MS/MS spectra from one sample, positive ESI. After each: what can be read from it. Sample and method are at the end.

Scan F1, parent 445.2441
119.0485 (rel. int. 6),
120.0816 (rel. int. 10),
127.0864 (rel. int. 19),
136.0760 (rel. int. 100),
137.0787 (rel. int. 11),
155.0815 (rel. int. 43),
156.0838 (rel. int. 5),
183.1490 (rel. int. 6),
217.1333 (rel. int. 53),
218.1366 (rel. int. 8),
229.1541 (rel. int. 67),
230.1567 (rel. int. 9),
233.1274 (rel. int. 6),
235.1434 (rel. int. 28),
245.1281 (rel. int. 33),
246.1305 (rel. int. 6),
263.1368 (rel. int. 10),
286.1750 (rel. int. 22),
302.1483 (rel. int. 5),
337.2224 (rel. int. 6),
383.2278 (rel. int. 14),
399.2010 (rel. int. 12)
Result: Losses from the precursor: C2H6O to 399.2010. Low-mass fragments fit 120.0816 C8H10N+. Candidate ion formulas, none certain: C23H33N4O5+, score 0.09. RT = 309 s

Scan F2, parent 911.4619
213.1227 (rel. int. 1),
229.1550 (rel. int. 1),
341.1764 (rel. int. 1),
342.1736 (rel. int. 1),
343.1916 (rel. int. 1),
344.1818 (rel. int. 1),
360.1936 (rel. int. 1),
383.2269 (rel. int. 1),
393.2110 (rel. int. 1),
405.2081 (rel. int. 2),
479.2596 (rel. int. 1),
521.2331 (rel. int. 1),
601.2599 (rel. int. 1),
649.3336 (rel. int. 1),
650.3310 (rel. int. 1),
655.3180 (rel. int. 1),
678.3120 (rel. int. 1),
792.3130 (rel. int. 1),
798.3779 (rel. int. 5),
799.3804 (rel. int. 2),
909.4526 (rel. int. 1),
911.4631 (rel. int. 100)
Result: [M+Na]+ of C46H64N8O10; a weak lead is CCC(C)C(NC(=O)C1CCCN1C(=O)CNC(=O)C1CCCN1C(=O)C(Cc1ccccc1)NC(=O)C1CCCN1C(=O)C(Cc1ccc(O)cc1)NC(=O)C(N)C(C)C)C(=O)O or something close to it. Likely class: Carboxylic acids and derivatives. This ion alone may not settle the call. (p = 0.51). RT = 310 s

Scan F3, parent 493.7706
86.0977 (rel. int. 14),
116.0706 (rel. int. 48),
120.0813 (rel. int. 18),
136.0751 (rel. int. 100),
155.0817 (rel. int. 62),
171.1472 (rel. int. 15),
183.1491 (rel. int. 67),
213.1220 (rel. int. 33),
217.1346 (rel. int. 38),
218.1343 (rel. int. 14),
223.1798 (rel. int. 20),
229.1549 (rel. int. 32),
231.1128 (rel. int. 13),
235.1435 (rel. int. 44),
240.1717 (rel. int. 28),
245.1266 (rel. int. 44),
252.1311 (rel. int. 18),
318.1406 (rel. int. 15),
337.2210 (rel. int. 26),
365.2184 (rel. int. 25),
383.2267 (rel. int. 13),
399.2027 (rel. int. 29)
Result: Low-mass fragments fit 116.0706 C5H10NO2+, 86.0977 C5H12N+. RT = 313 s

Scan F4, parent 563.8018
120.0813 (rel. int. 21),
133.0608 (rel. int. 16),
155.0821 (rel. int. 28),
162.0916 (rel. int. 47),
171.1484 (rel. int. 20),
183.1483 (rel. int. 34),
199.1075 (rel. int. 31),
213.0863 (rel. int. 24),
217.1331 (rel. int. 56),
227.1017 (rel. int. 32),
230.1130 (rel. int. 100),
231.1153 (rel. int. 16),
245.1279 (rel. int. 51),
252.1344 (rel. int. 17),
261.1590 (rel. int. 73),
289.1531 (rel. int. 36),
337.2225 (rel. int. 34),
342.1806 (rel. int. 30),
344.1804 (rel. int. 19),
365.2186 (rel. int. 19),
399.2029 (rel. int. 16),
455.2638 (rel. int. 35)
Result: Not annotated. RT = 315 s

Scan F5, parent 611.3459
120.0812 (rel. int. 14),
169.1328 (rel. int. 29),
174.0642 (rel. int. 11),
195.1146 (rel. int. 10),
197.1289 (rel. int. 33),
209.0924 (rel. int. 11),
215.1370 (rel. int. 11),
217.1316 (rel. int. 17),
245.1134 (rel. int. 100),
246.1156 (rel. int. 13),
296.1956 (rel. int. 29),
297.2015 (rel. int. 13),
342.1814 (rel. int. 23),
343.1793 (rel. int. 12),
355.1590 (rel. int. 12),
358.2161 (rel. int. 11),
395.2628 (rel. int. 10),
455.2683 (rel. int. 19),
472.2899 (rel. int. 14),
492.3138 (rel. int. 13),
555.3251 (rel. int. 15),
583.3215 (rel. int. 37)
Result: Losses from the precursor: C2H4 to 583.3215. RT = 316 s

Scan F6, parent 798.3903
116.0700 (rel. int. 17) C5H10NO2+,
162.0912 (rel. int. 14) C10H12NO+,
211.1430 (rel. int. 9),
233.1279 (rel. int. 62),
233.1587 (rel. int. 8),
234.1307 (rel. int. 15),
246.1138 (rel. int. 9) C14H16NO3+,
261.1229 (rel. int. 100),
262.1241 (rel. int. 15),
275.1736 (rel. int. 18),
279.1326 (rel. int. 10),
303.1700 (rel. int. 19),
359.1954 (rel. int. 20),
362.1804 (rel. int. 25),
376.1862 (rel. int. 72),
377.1921 (rel. int. 16),
387.1902 (rel. int. 16),
400.2172 (rel. int. 8),
447.2703 (rel. int. 7),
475.2637 (rel. int. 16),
484.2420 (rel. int. 11),
563.2836 (rel. int. 11)
Result: Ion C40H56N5O12+, likely [M+H]+ of C40H55N5O12; structure open. (p = 0.81). RT = 318 s.
Possible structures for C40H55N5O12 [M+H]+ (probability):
11% CC(C)CC(NC(=O)C(Cc1ccccc1)NCC(=O)C(O)C(O)C(O)CO)C(=O)N1CCCC1C(=O)NC(Cc1ccc(O)cc1)C(=O)N1CCCC1C(=O)O (in silico)
89% none of these

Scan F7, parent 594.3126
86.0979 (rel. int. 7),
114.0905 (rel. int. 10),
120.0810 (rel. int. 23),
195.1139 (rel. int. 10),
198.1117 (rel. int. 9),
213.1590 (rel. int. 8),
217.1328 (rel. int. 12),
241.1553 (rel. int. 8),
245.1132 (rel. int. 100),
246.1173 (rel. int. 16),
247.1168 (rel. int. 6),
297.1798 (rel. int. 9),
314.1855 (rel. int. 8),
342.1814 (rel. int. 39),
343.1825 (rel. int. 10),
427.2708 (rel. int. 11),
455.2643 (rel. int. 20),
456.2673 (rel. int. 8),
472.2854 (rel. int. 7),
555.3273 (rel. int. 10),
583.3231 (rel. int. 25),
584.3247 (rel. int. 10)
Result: Low-mass fragments fit 86.0979 C5H12N+. RT = 321 s

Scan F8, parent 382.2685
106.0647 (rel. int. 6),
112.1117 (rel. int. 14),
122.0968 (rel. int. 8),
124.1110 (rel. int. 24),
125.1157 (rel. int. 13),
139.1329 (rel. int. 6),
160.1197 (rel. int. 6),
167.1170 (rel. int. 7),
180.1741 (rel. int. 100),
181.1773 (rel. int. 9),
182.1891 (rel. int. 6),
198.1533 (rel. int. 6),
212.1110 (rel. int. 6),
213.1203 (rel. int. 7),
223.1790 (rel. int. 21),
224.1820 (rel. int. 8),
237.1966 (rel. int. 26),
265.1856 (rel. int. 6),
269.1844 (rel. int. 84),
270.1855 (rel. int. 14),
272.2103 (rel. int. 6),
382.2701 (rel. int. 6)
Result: Low-mass fragments fit 112.1117 C7H14N+. Candidate ion formulas, none certain: C20H36N3O4+, score 0.18. RT = 328 s

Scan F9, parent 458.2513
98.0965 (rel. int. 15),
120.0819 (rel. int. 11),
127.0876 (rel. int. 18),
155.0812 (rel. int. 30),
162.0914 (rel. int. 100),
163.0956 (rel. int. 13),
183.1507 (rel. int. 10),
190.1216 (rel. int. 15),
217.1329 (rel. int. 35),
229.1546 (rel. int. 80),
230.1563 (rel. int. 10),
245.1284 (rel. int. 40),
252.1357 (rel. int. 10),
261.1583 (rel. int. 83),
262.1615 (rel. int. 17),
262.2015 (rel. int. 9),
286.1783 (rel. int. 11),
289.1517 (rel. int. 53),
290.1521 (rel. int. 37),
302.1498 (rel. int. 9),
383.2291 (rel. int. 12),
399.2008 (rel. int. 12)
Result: Low-mass fragments fit 98.0965 C6H12N+. RT = 331 s

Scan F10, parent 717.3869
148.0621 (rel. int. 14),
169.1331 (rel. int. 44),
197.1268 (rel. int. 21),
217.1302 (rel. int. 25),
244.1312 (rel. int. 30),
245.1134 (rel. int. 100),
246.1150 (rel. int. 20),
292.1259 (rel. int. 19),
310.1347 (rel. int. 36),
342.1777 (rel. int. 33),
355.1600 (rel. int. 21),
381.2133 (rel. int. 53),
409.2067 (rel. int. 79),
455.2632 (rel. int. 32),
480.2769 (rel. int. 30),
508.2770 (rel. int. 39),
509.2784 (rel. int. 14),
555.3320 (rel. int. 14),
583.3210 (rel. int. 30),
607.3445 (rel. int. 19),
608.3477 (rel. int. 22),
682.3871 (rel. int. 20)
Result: Losses from the precursor: C6H10O5 to 555.3320. RT = 333 s

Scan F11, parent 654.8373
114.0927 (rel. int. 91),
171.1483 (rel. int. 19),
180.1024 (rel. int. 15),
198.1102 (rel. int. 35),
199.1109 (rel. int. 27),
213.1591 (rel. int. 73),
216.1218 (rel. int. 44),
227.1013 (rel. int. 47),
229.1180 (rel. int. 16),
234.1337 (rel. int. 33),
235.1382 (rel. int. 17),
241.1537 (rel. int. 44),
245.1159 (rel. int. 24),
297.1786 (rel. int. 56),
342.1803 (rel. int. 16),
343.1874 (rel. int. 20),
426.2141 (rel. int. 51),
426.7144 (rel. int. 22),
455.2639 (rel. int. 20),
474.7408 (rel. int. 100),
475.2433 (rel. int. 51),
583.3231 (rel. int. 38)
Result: Not annotated. RT = 336 s

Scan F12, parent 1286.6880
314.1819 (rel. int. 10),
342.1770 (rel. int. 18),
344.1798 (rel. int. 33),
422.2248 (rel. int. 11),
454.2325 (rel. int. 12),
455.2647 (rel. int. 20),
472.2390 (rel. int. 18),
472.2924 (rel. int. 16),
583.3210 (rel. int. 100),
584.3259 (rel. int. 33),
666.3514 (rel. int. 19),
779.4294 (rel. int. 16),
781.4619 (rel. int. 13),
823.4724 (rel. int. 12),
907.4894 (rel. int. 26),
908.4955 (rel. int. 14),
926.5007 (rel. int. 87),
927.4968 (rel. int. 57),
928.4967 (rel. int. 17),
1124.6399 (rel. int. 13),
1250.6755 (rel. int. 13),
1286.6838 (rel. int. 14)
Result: Losses from the precursor: 2 H2O to 1250.6755, C6H10O5 to 1124.6399. RT = 336 s

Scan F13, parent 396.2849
59.9087 (rel. int. 8),
81.0677 (rel. int. 8),
86.0977 (rel. int. 10) C5H12N+,
95.0628 (rel. int. 10),
112.1151 (rel. int. 8),
140.1443 (rel. int. 100) C9H18N+,
152.1028 (rel. int. 9) C4H14N3O3+,
154.1594 (rel. int. 42) C10H20N+,
155.1597 (rel. int. 8),
166.0626 (rel. int. 8) C7H8N3O2+,
168.0874 (rel. int. 8),
188.1451 (rel. int. 10) C13H18N+,
239.1741 (rel. int. 8) C13H23N2O2+,
247.1280 (rel. int. 10),
253.2272 (rel. int. 51) C15H29N2O+,
281.1139 (rel. int. 9),
285.1903 (rel. int. 10),
292.1188 (rel. int. 8),
294.2426 (rel. int. 8),
326.3645 (rel. int. 8),
334.1460 (rel. int. 9),
394.2040 (rel. int. 8)
Result: Best ion formula, uncertain: C21H38N3O4+. (p = 0.57). RT = 338 s

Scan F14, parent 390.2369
84.0825 (rel. int. 9) C5H10N+,
103.0564 (rel. int. 15) C8H7+,
105.0701 (rel. int. 17) C8H9+,
117.0710 (rel. int. 9) C9H9+,
118.0654 (rel. int. 9) C8H8N+,
120.0808 (rel. int. 27) C8H10N+,
130.0671 (rel. int. 12) C9H8N+,
132.0811 (rel. int. 100) C9H10N+,
133.0842 (rel. int. 9),
143.0853 (rel. int. 13) C11H11+,
146.0930 (rel. int. 11) C5H12N3O2+,
174.1278 (rel. int. 10) C12H16N+,
188.1434 (rel. int. 86) C13H18N+,
189.1466 (rel. int. 25),
231.1497 (rel. int. 36) C14H19N2O+,
232.1483 (rel. int. 17),
245.1627 (rel. int. 21),
273.1567 (rel. int. 17),
274.1647 (rel. int. 9),
277.1515 (rel. int. 43),
278.1506 (rel. int. 9) C14H20N3O3+,
388.2403 (rel. int. 13)
Result: Best ion formula, uncertain: C21H32N3O4+. (p = 0.78). RT = 340 s

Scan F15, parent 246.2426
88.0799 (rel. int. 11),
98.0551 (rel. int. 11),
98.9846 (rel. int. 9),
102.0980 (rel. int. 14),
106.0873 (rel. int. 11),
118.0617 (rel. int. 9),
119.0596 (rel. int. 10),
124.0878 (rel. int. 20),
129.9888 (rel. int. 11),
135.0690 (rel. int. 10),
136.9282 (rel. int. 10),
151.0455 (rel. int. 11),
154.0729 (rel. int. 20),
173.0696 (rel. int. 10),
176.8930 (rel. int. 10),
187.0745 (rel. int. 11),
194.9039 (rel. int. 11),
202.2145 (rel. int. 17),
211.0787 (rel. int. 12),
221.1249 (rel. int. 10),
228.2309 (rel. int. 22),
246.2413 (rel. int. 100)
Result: Best ion formula, uncertain: C14H32NO2+. RT = 341 s

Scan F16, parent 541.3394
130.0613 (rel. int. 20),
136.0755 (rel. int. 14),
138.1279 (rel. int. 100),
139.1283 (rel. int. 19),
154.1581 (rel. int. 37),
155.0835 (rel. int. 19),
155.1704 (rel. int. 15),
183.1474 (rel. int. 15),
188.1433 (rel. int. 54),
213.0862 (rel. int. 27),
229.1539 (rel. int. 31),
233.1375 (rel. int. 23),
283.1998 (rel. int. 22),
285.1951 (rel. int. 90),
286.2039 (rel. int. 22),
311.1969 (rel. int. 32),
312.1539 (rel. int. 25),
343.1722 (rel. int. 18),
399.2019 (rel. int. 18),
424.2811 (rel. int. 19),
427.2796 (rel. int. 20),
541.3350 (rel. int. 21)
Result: Low-mass fragments fit 154.1581 C10H20N+. RT = 355 s

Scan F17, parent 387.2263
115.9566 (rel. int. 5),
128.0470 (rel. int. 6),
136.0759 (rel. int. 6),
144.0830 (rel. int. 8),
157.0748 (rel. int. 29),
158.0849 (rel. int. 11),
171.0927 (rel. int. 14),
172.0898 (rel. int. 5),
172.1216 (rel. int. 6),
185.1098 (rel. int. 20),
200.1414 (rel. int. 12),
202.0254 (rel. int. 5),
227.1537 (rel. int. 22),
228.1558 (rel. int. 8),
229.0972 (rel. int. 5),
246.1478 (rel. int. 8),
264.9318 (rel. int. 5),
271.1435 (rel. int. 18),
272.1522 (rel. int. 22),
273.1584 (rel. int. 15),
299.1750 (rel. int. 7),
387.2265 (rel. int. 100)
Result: Candidate ion formulas, none certain: C22H31N2O4+, score 0.20. RT = 355 s

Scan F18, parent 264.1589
84.0807 (rel. int. 11) C5H10N+,
92.0575 (rel. int. 10),
103.0544 (rel. int. 13) C8H7+,
104.0577 (rel. int. 10),
107.0847 (rel. int. 9) C8H11+,
108.0826 (rel. int. 12) C7H10N+,
110.9744 (rel. int. 9),
113.0256 (rel. int. 10),
119.0487 (rel. int. 9) C8H7O+,
120.0818 (rel. int. 100) C8H10N+,
121.0839 (rel. int. 29),
123.1172 (rel. int. 10) C9H15+,
124.0875 (rel. int. 13),
125.0659 (rel. int. 11),
132.0526 (rel. int. 10),
138.1007 (rel. int. 11),
140.9798 (rel. int. 9),
161.0821 (rel. int. 12),
185.0409 (rel. int. 10),
190.9582 (rel. int. 10),
230.9242 (rel. int. 10),
251.9580 (rel. int. 9)
Result: [M+H]+ of C15H21NO3; a weak lead is Phe-C6:0, CCCCCC(=O)NC(Cc1ccccc1)C(=O)O or something close to it. Likely class: Carboxylic acids and derivatives. (p = 0.63). RT = 360 s.
Possible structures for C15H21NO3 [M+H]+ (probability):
35% Phe-C6:0, CCCCCC(=O)NC(Cc1ccccc1)C(=O)O
16% 2-(4-methylpentanoylamino)-3-phenylpropanoic acid, CC(C)CCC(=O)NC(Cc1ccccc1)C(=O)O
49% none of these

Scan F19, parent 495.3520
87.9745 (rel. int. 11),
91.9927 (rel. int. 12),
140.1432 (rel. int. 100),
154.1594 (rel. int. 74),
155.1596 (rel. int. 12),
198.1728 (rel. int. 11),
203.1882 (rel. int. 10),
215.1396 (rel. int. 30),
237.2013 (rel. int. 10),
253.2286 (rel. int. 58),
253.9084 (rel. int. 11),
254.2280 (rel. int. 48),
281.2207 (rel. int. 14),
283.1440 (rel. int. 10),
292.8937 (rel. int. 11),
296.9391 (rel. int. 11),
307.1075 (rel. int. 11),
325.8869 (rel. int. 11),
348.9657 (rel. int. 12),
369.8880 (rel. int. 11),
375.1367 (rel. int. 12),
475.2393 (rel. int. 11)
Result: Low-mass fragments fit 154.1594 C10H20N+, 140.1432 C9H18N+. RT = 365 s

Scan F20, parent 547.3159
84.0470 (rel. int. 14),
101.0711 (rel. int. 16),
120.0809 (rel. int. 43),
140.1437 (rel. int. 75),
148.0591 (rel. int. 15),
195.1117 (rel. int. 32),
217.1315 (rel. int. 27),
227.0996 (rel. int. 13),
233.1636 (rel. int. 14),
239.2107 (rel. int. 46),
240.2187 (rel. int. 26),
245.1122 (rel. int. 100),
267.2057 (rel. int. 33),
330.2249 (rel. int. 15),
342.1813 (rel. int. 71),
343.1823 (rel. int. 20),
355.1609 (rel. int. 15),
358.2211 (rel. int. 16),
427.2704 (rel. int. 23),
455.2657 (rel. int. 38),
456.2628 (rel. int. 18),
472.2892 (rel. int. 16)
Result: Losses from the precursor: C2H5NO2 to 472.2892. Low-mass fragments fit 140.1437 C9H18N+, 101.0711 C4H9N2O+. RT = 373 s

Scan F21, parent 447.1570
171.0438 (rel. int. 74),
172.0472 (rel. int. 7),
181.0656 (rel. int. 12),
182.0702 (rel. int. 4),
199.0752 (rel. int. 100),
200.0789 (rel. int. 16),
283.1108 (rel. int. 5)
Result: Ion C22H27N2O6S+, likely [M+H]+ of C22H26N2O6S; structure open. Likely class: Carboxylic acids and derivatives. (p = 0.72). RT = 374 s

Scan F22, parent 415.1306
135.0066 (rel. int. 14),
145.0639 (rel. int. 16) C10H9O+,
146.0635 (rel. int. 14) C6H12NOS+,
165.9908 (rel. int. 12),
171.0446 (rel. int. 100),
172.0462 (rel. int. 39),
173.0695 (rel. int. 13),
177.0519 (rel. int. 12) C5H9N2O5+,
181.0643 (rel. int. 38),
198.1056 (rel. int. 12),
199.0757 (rel. int. 86),
200.0795 (rel. int. 18),
210.0935 (rel. int. 23),
211.0456 (rel. int. 13),
211.0912 (rel. int. 20) C10H15N2OS+,
228.0623 (rel. int. 24),
256.9838 (rel. int. 13),
295.0921 (rel. int. 12) C17H15N2OS+,
300.2091 (rel. int. 12),
322.7614 (rel. int. 12),
329.8896 (rel. int. 12),
373.2907 (rel. int. 13)
Result: Tentatively nafcillin, CCOc1ccc2ccccc2c1C(O)=NC1C(=O)N2C1SC(C)(C)C2C(=O)O (C21H22N2O5S, [M+H]+). (p = 0.58). RT = 379 s.
Possible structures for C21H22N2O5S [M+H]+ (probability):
58% nafcillin, CCOc1ccc2ccccc2c1C(O)=NC1C(=O)N2C1SC(C)(C)C2C(=O)O
42% none of these

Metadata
Species: Staphylococcus aureus
MS platform: maxis
Study design: Untargeted metabolomics of two growth media, cation-adjusted Mueller-Hinton broth and RPMI, each with or without Staphylococcus aureus. The design compares culture against medium-only controls in each medium.
Preparation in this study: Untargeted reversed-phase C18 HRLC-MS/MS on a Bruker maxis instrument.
Sample metadata: medium: RPMI
Data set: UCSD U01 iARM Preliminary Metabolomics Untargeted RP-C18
